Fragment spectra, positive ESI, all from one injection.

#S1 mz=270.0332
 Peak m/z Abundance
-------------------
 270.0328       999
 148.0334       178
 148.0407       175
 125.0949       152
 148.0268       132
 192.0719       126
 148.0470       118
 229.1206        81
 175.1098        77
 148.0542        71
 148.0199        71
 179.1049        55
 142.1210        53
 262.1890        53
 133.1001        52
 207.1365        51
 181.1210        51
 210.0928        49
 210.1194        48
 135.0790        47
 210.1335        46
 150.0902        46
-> No formula scored well. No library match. Retention time: 6.8 min.

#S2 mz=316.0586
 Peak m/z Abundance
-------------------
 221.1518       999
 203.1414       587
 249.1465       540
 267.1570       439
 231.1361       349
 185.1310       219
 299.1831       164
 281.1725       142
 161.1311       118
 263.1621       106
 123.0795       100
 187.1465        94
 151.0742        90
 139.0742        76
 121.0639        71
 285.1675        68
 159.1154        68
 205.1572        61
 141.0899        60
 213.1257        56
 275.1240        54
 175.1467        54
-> By mass alone: 151.0742 C9H11O2+, 141.0899 C8H13O2+, 139.0742 C8H11O2+, 123.0795 C8H11O+, 121.0639 C8H9O+. No formula scored well. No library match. Retention time: 7.1 min.

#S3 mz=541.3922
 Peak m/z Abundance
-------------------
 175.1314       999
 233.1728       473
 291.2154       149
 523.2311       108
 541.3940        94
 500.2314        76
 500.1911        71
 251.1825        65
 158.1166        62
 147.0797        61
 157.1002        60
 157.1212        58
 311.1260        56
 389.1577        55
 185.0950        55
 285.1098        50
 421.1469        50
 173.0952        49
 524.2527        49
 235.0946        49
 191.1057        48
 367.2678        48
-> Likely PPG (9), CC(O)COC(C)COC(C)COC(C)COC(C)COC(C)COC(C)COC(C)COC(C)CO (C27H56O10, [M+H]+). Estimated probability 0.83. Retention time: 7.4 min.
Assigned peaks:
  m/z 147.0797 C10H11O+
  m/z 157.1002 C12H13+
  m/z 157.1212 C9H17O2+
  m/z 173.0952 C12H13O+
  m/z 175.1314 C9H19O3+
  m/z 185.0950 C13H13O+
  m/z 191.1057 C12H15O2+
  m/z 233.1728 C12H25O4+
  m/z 235.0946 C13H15O4+
  m/z 251.1825 C12H27O5+
  m/z 541.3940 C27H57O10+ precursor
Possible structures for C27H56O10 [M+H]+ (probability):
  PPG (9), CC(O)COC(C)COC(C)COC(C)COC(C)COC(C)COC(C)COC(C)COC(C)CO 0.83
  not listed 0.17

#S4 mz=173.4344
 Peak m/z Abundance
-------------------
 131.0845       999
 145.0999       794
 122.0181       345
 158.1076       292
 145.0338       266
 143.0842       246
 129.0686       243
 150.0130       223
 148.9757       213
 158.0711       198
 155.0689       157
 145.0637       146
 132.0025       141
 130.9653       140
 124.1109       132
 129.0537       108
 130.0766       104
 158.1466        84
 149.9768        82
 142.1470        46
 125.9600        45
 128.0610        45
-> No formula scored well. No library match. Retention time: 7.1 min.

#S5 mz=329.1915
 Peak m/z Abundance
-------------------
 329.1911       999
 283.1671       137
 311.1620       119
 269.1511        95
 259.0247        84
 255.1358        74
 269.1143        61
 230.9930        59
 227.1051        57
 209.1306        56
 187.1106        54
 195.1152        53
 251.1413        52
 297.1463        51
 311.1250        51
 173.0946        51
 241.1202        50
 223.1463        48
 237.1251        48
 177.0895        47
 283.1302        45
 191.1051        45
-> No formula scored well. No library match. Retention time: 7.3 min.

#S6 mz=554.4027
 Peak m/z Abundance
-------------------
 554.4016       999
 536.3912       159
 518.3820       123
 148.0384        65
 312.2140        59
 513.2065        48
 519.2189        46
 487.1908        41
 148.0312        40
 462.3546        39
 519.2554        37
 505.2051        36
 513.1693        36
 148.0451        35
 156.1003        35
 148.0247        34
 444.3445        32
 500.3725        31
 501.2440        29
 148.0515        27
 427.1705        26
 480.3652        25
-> Tentative composition C31H56NO7+. This scan alone may not settle the call. Retention time: 7.2 min.

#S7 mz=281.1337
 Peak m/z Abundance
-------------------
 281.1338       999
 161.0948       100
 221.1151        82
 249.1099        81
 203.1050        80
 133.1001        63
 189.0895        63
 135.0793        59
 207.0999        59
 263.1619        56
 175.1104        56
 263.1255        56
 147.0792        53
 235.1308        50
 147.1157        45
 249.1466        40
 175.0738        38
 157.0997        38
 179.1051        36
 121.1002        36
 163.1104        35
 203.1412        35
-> Tentative composition C13H22NaO5+. Another ion of the same compound would help confirm this. Estimated probability 0.85. Retention time: 6.5 min.
Assigned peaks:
  m/z 121.1002 C9H13+
  m/z 133.1001 C10H13+
  m/z 135.0793 C9H11O+
  m/z 147.0792 C10H11O+
  m/z 147.1157 C11H15+
  m/z 157.0997 C12H13+
  m/z 161.0948 C11H13O+
  m/z 163.1104 C11H15O+
  m/z 175.0738 C11H11O2+
  m/z 175.1104 C12H15O+
  m/z 179.1051 C11H15O2+
  m/z 189.0895 C12H13O2+ (CH9NaO3 lost)
  m/z 203.1050 C13H15O2+ (H7NaO3 lost)
  m/z 207.0999 C12H15O3+ (CH7NaO2 lost)
  m/z 221.1151 C13H17O3+ (H5NaO2 lost)
  m/z 281.1338 C13H22NaO5+ precursor

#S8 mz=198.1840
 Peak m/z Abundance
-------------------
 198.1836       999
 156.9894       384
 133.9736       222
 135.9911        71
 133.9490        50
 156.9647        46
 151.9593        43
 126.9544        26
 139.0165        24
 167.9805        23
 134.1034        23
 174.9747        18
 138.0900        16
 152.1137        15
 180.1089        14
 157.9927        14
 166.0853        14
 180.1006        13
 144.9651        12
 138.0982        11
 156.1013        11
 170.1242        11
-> Tentative composition C12H24NO+. This spectrum alone may not be enough to confirm it. Retention time: 7.0 min.

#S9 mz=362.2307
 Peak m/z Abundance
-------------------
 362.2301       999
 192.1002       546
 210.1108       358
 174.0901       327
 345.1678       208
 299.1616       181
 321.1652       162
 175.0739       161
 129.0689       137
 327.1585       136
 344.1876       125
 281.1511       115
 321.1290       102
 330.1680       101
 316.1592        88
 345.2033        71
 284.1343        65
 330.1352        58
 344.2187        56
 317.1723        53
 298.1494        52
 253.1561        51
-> Ion C21H32NO4+, likely [M+H]+ of C21H31NO4; structure open. Estimated probability 0.84. Retention time: 7.0 min.
Assigned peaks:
  m/z 129.0689 C10H9+
  m/z 174.0901 C11H12NO+
  m/z 175.0739 C11H11O2+
  m/z 192.1002 C11H14NO2+
  m/z 210.1108 C11H16NO3+
  m/z 253.1561 C18H21O+
  m/z 281.1511 C19H21O2+ (C2H11NO2 lost)
  m/z 299.1616 C19H23O3+ (C2H9NO lost)
  m/z 317.1723 C19H25O4+ (C2H7N lost)
  m/z 344.2187 C21H30NO3+ (H2O lost)
  m/z 345.2033 C21H29O4+ (NH3 lost)
  m/z 362.2301 C21H32NO4+ precursor

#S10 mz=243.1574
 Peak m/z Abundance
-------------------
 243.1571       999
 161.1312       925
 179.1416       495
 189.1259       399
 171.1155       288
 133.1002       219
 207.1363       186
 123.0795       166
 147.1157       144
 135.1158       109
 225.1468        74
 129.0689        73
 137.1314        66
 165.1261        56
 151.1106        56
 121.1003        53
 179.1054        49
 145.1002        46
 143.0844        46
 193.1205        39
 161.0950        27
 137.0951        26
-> Ion C13H23O4+, likely [M+H]+ of C13H22O4; structure open. Estimated probability 0.97. Retention time: 6.7 min.
Assigned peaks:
  m/z 121.1003 C9H13+
  m/z 123.0795 C8H11O+
  m/z 129.0689 C10H9+
  m/z 133.1002 C10H13+
  m/z 135.1158 C10H15+
  m/z 137.1314 C10H17+
  m/z 143.0844 C11H11+
  m/z 145.1002 C11H13+ (C2H10O4 lost)
  m/z 147.1157 C11H15+ (C2H8O4 lost)
  m/z 151.1106 C10H15O+ (C3H8O3 lost)
  m/z 161.1312 C12H17+ (CH6O4 lost)
  m/z 165.1261 C11H17O+ (C2H6O3 lost)
  m/z 171.1155 C13H15+ (H8O4 lost)
  m/z 179.1054 C11H15O2+ (C2H8O2 lost)
  m/z 179.1416 C12H19O+ (CH2O2 + H2O lost)
  m/z 189.1259 C13H17O+ (3 H2O lost)
  m/z 193.1205 C12H17O2+ (CH6O2 lost)
  m/z 207.1363 C13H19O2+ (2 H2O lost)
  m/z 225.1468 C13H21O3+ (H2O lost)
  m/z 243.1571 C13H23O4+ precursor

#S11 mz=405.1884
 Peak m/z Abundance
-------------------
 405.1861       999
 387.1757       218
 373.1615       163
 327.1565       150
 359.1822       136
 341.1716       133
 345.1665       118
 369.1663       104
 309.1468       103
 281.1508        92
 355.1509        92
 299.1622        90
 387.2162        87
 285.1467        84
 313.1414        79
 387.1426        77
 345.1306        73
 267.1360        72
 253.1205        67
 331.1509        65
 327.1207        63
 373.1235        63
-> Ion C22H29O7+, likely [M+H]+ of C22H28O7; structure open. Class: Prenol lipids. Estimated probability 0.93. Retention time: 6.7 min.
Assigned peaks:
  m/z 253.1205 C17H17O2+
  m/z 267.1360 C18H19O2+
  m/z 281.1508 C19H21O2+
  m/z 285.1467 C18H21O3+
  m/z 299.1622 C19H23O3+
  m/z 309.1468 C20H21O3+ (C2H8O4 lost)
  m/z 313.1414 C19H21O4+ (C3H8O3 lost)
  m/z 327.1207 C19H19O5+ (C3H10O2 lost)
  m/z 327.1565 C20H23O4+ (C2H6O3 lost)
  m/z 331.1509 C19H23O5+ (C3H6O2 lost)
  m/z 341.1716 C21H25O4+ (CH2O2 + H2O lost)
  m/z 345.1306 C19H21O6+ (C3H8O lost)
  m/z 345.1665 C20H25O5+ (C2H4O2 lost)
  m/z 355.1509 C21H23O5+ (CH6O2 lost)
  m/z 359.1822 C21H27O5+ (CH2O2 lost)
  m/z 369.1663 C22H25O5+ (2 H2O lost)
  m/z 373.1615 C21H25O6+ (CH4O lost)
  m/z 405.1861 C22H29O7+ precursor

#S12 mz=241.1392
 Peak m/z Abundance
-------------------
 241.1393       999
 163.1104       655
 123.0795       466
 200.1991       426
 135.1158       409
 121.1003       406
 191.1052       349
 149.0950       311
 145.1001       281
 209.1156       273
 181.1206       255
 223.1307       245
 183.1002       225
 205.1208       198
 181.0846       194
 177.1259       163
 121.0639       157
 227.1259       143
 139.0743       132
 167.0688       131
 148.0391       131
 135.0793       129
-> No formula scored well. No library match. Retention time: 7.1 min.

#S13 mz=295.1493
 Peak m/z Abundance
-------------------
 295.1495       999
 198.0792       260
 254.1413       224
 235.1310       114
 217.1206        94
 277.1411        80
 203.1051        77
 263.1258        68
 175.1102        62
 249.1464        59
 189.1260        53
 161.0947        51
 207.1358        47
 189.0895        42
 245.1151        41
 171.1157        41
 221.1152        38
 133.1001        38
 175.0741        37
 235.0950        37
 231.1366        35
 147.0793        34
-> By mass alone: 171.1157 C13H15+, 133.1001 C10H13+. No formula scored well. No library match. Retention time: 6.6 min.

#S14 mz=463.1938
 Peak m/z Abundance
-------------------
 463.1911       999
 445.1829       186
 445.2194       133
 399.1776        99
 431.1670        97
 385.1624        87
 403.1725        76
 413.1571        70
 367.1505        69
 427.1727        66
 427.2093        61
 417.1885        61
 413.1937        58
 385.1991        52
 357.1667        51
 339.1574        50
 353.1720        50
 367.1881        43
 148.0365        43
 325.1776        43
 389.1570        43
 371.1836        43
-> Ion C24H31O9+, likely [M+H]+ of C24H30O9; structure open. Estimated probability 0.85. Retention time: 6.5 min.
Assigned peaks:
  m/z 325.1776 C21H25O3+
  m/z 339.1574 C21H23O4+
  m/z 353.1720 C22H25O4+
  m/z 357.1667 C21H25O5+
  m/z 367.1505 C22H23O5+ (C2H8O4 lost)
  m/z 367.1881 C23H27O4+ (CH4O5 lost)
  m/z 385.1624 C22H25O6+ (C2H6O3 lost)
  m/z 385.1991 C23H29O5+ (CH2O4 lost)
  m/z 389.1570 C21H25O7+ (C3H6O2 lost)
  m/z 399.1776 C23H27O6+ (CH2O2 + H2O lost)
  m/z 403.1725 C22H27O7+ (C2H4O2 lost)
  m/z 413.1571 C23H25O7+ (CH6O2 lost)
  m/z 417.1885 C23H29O7+ (CH2O2 lost)
  m/z 427.1727 C24H27O7+ (2 H2O lost)
  m/z 431.1670 C23H27O8+ (CH4O lost)
  m/z 445.1829 C24H29O8+ (H2O lost)
  m/z 463.1911 C24H31O9+ precursor

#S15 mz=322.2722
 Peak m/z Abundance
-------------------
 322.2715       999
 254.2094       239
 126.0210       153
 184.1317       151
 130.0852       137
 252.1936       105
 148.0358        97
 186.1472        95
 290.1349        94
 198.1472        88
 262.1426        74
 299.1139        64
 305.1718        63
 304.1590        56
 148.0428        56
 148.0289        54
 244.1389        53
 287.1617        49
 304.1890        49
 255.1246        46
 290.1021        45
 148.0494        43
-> Ion formula C20H36NO2+; adduct and structure open. This scan alone may not settle the call. Retention time: 6.7 min.

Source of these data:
Listed for the study as a whole: Synechococcus, environmental samples
Mass spectrometer: Orbitrap Fusion
Preparation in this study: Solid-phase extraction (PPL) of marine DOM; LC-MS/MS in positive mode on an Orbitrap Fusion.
Material: marine DOM (PPL extract)
Method: positive mode MS2, Orbitrap Fusion
Title: DOM Interlab-LCMS 2021 - lab20
Tags: DOM, Inter-Lab study
